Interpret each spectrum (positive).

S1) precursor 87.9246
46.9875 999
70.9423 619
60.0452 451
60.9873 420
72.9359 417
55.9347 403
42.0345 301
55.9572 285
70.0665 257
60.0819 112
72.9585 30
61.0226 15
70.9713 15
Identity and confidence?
Reads as inorganic or metal-containing ion.

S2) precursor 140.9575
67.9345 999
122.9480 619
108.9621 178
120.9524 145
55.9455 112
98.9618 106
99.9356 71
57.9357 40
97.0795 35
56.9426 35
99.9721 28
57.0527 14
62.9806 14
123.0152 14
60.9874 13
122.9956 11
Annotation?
Reads as inorganic or metal-containing ion.

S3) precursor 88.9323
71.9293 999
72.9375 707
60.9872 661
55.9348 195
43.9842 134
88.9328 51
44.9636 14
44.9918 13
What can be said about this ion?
Reads as inorganic or metal-containing ion.

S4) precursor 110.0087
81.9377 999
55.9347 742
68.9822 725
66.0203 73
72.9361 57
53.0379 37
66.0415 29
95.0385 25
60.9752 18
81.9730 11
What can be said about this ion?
Reads as inorganic or metal-containing ion.

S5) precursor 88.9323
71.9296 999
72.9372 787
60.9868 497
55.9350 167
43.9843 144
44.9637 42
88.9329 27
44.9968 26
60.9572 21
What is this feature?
Reads as inorganic or metal-containing ion.

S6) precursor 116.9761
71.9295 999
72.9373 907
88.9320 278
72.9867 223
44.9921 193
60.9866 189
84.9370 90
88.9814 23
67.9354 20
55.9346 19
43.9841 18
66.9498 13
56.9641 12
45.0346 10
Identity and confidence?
Reads as inorganic or metal-containing ion.

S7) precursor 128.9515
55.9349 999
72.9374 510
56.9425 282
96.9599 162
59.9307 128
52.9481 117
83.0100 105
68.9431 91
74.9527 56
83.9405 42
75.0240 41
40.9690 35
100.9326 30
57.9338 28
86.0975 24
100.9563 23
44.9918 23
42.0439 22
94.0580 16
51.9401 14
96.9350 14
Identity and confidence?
Reads as inorganic or metal-containing ion.

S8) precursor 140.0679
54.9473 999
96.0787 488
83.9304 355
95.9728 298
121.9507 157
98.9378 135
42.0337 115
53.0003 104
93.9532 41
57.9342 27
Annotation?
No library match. No formula scored well. Precursor loses CO2 to 96.0787. Fragments with one fitting formula: 42.0337 C2H4N+.

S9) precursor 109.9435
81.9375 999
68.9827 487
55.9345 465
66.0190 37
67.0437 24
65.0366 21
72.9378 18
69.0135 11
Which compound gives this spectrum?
Reads as inorganic or metal-containing ion.

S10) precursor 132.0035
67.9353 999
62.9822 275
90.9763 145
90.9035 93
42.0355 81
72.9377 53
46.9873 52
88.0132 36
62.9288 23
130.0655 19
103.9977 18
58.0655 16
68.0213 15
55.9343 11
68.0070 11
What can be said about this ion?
Reads as inorganic or metal-containing ion.

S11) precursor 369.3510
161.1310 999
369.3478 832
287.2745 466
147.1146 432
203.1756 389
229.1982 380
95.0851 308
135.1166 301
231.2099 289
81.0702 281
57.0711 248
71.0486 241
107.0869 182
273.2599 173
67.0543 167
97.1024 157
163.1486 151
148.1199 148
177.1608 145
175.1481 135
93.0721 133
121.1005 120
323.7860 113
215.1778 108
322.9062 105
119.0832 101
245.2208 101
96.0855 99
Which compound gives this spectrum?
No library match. No formula scored well. Fragments with one fitting formula: 163.1486 C12H19+, 135.1166 C10H15+, 121.1005 C9H13+, 95.0851 C7H11+, 81.0702 C6H9+, 67.0543 C5H7+.

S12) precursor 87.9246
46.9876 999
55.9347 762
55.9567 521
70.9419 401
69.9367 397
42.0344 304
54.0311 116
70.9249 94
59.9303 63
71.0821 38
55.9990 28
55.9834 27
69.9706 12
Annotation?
Reads as inorganic or metal-containing ion.

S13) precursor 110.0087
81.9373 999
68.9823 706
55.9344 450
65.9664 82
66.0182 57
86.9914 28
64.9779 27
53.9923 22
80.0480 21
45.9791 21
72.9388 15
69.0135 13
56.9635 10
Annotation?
Reads as inorganic or metal-containing ion.

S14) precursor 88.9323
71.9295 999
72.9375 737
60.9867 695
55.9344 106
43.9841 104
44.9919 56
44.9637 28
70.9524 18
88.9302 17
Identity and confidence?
Reads as inorganic or metal-containing ion.

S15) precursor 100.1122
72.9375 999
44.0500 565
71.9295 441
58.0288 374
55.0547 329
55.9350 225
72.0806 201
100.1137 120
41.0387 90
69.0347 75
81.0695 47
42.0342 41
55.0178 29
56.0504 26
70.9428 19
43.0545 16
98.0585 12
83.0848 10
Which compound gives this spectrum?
Likely formula C6H13N ([M+H]+, ion C6H14N+). Some main peaks are unassigned, so the spectrum may be mixed.

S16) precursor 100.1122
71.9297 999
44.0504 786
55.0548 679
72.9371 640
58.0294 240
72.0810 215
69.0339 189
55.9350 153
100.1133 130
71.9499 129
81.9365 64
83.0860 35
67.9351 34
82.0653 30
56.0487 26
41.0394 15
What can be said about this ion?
Likely formula C6H13N ([M+H]+, ion C6H14N+). Some main peaks are unassigned, so the spectrum may be mixed.

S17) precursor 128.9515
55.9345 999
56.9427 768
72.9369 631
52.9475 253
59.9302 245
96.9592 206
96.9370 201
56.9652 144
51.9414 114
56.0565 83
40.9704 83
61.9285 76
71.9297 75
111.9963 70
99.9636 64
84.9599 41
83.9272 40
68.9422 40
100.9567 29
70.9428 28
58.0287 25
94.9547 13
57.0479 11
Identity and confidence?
Reads as inorganic or metal-containing ion.

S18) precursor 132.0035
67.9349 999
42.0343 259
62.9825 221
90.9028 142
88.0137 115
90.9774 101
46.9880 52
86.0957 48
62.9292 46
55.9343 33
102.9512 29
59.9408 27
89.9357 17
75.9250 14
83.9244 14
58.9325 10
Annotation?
Reads as inorganic or metal-containing ion.

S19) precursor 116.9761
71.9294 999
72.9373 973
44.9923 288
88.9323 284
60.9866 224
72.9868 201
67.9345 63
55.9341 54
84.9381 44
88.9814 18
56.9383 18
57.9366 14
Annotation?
Reads as inorganic or metal-containing ion.

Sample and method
Source: Homo sapiens
Mass spectrometer: 6545 Q-TOF LC/MS
Study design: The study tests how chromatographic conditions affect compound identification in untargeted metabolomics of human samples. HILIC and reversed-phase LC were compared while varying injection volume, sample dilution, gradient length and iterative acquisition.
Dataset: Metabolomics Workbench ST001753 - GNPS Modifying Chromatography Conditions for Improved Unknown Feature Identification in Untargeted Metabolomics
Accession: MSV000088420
